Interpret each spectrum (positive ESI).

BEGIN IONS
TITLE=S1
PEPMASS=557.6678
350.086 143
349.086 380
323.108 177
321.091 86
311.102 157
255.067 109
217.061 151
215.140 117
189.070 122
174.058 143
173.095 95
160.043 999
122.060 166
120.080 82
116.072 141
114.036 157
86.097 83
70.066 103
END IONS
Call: Small ions: 122.060 C7H8NO+, 86.097 C5H12N+. Retention time: 4.0 min.

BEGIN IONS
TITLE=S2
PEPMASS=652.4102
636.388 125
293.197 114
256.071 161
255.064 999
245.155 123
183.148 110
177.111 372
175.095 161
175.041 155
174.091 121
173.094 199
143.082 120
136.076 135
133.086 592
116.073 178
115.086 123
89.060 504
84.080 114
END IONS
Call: The ion is C28H62NO15+. A better scan would help confirm this. Retention time: 4.0 min.

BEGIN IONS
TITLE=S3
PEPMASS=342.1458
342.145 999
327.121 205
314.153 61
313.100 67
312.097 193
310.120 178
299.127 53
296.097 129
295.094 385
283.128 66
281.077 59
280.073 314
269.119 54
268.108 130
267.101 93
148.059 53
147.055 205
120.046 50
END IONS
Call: Best ion formula, uncertain: C18H20N3O4+. Retention time: 4.1 min.
Fragment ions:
- 342.145: C18H20N3O4+ (precursor)
- 327.121: C17H17N3O4+•
- 312.097: C16H14N3O4+ (C2H6 lost)
- 310.120: C17H16N3O3+ (CH4O lost)
- 295.094: C16H13N3O3+•
- 280.073: C17H12O4+•
- 268.108: C15H14N3O2+ (C3H6O2 lost)
- 267.101: C17H15O3+ (CH5N3O lost)
- 147.055: C8H7N2O+ (C10H13NO3 lost)

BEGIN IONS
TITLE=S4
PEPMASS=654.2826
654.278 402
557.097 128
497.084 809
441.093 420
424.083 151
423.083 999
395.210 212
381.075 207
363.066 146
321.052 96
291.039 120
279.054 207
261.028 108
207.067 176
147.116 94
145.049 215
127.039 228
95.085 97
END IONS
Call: Small ions: 127.039 C6H7O3+. Retention time: 4.3 min.

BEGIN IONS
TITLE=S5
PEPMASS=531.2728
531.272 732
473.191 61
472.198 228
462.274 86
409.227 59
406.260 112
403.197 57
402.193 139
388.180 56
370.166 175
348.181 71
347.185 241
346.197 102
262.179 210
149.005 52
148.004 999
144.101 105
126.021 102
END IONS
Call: Ion C23H44N2NaO8S+, likely [M+Na]+ of C23H44N2O8S; structure open. Retention time: 4.6 min.
Fragment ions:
- 531.272: C23H44N2NaO8S+ (precursor)
- 472.198: C20H35NNaO8S+ (C3H9N lost)
- 409.227: C19H37O7S+ (C4H7N2NaO lost)
- 402.193: C17H33NNaO6S+ (C6H11NO2 lost)
- 388.180: C18H30NO6S+ (C5H14NNaO2 lost)
- 370.166: C16H29NNaO5S+ (C7H15NO3 lost)
- 348.181: C14H31NNaO5S+ (C9H13NO3 lost)
- 347.185: C20H27O5+ (C3H17N2NaO3S lost)
- 148.004: C2H7NNaO3S+
- 144.101: C7H14NO2+
- 126.021: C2H8NO3S+
Structure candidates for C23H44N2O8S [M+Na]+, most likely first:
- C[N+](C)(C)CC(CC(=O)[O-])OC(=O)CCCCCCCCCCCCC(=O)NCCS(=O)(=O)O (in silico) 0.20
- not listed 0.80

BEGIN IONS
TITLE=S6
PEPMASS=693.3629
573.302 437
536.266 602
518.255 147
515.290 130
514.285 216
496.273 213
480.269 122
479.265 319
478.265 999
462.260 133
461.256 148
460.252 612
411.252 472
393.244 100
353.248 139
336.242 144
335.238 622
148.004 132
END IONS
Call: Best ion formula, uncertain: C32H57N2O12S+. Retention time: 4.6 min.
Fragment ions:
- 573.302: C27H45N2O11+ (C5H12OS lost)
- 536.266: C25H44O10S+•
- 518.255: C25H42O9S+•
- 515.290: C23H47O10S+ (C9H10N2O2 lost)
- 496.273: C26H42NO6S+ (C6H15NO6 lost)
- 478.265: C22H40NO10+
- 411.252: C18H39N2O6S+
- 353.248: C24H33O2+

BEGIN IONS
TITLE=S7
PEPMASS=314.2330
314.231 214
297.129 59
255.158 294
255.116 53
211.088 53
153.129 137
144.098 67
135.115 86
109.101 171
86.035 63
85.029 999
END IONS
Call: The ion is C17H32NO4+. A better scan would help confirm this. Retention time: 4.8 min.
Fragment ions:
- 314.231: C17H32NO4+ (precursor)
- 109.101: C8H13+
- 85.029: C4H5O2+

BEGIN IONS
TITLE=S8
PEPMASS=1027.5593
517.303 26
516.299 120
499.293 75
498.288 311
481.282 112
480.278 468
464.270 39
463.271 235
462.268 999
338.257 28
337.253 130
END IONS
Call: Best ion formula, uncertain: C52H87N2O14S2+. Class: Steroids and steroid derivatives. Retention time: 4.9 min.
Fragment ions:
- 516.299: C26H46NO7S+
- 498.288: C26H44NO6S+
- 480.278: C26H42NO5S+
- 462.268: C26H40NO4S+

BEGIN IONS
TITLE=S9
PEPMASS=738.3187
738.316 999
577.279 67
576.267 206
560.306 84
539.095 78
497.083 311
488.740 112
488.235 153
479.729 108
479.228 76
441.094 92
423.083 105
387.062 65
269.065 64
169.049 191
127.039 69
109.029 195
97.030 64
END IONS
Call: Mass differences fit C6H10O5 to 576.267. Small ions: 127.039 C6H7O3+, 109.029 C6H5O2+. Retention time: 5.3 min.

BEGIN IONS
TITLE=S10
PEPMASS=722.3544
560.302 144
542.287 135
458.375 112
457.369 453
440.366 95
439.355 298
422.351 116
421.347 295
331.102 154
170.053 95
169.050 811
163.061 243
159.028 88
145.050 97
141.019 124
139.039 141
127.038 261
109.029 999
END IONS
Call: Mass differences fit C6H10O5 to 560.302. Small ions: 169.050 C8H9O4+, 145.050 C6H9O4+, 139.039 C7H7O3+, 109.029 C6H5O2+. Retention time: 5.3 min.

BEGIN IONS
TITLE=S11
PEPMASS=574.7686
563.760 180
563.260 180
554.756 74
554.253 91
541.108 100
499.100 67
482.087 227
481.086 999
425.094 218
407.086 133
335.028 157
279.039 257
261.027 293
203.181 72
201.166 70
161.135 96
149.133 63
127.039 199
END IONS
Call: Small ions: 149.133 C11H17+, 127.039 C6H7O3+. Retention time: 6.0 min.

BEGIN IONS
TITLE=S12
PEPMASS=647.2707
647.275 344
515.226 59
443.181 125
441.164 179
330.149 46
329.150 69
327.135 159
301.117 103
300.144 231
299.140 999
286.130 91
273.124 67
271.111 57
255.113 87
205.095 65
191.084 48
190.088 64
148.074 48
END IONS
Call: Unknown. Retention time: 6.0 min.

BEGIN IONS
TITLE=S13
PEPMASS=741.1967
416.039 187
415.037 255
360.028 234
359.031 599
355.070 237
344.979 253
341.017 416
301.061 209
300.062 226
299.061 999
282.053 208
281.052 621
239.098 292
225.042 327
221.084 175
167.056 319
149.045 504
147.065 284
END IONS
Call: Small ions: 149.045 C5H9O5+, 147.065 C6H11O4+. Retention time: 10.2 min.

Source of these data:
Source: Acinonyx jubatus
MS platform: maXis
Health: healthy
Treatment: original diet (Special Beef)
Method: C18 positive ESI maXis
Material: feces
Study: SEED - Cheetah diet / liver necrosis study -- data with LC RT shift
